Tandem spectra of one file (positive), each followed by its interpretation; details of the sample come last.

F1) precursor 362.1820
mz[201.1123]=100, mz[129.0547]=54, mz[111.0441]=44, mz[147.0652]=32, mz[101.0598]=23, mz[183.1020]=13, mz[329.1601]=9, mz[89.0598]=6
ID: Likely formula C16H24O8 ([M+NH4]+, ion C16H28NO8+). A better scan would help confirm this. Retention time: 332 s.
Peak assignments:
  m/z 89.0598 C4H9O2+
  m/z 101.0598 C5H9O2+
  m/z 111.0441 C6H7O2+
  m/z 129.0547 C6H9O3+
  m/z 147.0652 C6H11O4+
  m/z 183.1020 C10H15O3+
  m/z 201.1123 C10H17O4+
Ranked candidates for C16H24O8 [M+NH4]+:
  1,4,11,14-tetraoxacycloicosane-5,10,15,20-tetrone, O=C1CCCCC(=O)OCCOC(=O)CCCCC(=O)OCCO1 (0.48)
  1,6,11,16-tetraoxacycloicosane-2,5,12,15-tetrone, O=C1CCC(=O)OCCCCOC(=O)CCC(=O)OCCCCO1 (0.03)
  none of these (0.49)

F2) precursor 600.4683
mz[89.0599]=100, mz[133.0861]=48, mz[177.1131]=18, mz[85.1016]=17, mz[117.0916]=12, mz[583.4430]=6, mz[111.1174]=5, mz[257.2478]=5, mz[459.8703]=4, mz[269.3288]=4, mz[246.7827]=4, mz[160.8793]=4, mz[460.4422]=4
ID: Composition C30H66NO10+; not identified further. A better scan would help confirm this. Retention time: 356 s.
Peak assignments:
  m/z 85.1016 C6H13+
  m/z 89.0599 C4H9O2+
  m/z 111.1174 C8H15+
  m/z 117.0916 C6H13O2+
  m/z 133.0861 C6H13O3+
  m/z 177.1131 C8H17O4+
  m/z 257.2478 C16H33O2+
  m/z 583.4430 C30H63O10+

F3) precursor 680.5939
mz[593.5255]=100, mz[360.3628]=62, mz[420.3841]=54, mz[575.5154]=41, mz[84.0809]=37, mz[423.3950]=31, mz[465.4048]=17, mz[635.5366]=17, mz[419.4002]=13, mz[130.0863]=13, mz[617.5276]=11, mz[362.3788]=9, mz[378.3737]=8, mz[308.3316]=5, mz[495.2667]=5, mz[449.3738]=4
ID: Mass differences fit C2H7N to 635.5366. Small ions: 84.0809 C5H10N+. Tentative formulas, best first: C40H78N3O5+ 0.11. Retention time: 378 s.

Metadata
Acquired on: Q Exactive
Study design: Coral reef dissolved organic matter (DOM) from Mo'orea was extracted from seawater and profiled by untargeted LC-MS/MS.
Run type: blank
Method: Q Exactive LC-MS/MS, PPL extract
Project: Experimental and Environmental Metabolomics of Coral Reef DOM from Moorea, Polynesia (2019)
